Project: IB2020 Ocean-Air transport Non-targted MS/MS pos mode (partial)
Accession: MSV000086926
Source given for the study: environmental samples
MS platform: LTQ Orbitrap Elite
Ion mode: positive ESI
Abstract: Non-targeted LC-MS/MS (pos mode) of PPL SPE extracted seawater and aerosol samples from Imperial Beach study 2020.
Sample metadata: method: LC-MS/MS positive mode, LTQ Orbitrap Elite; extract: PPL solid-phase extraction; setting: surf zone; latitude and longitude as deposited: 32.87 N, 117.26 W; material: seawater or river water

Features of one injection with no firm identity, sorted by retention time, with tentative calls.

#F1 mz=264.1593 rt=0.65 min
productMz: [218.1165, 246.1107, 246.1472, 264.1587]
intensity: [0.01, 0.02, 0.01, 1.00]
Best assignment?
Losses from the precursor: H2O to 246.1472, C2H6O to 218.1165. Peaks explained: 246.1472 C15H20NO2+, 218.1165 C13H16NO2+. Ion C15H22NO3+, likely [M+H]+ of C15H21NO3; structure open.

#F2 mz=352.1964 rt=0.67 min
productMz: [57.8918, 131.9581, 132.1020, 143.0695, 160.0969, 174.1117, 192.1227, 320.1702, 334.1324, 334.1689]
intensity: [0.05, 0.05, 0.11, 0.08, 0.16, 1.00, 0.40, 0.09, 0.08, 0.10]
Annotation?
Best ion formula, uncertain: C15H30NO8+. This spectrum alone may not be enough to confirm it.

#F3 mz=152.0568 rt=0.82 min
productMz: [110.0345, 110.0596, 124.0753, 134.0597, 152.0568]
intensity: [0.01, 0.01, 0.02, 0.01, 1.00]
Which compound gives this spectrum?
Best ion formula, uncertain: C5H6N5O+. This spectrum alone may not be enough to confirm it.
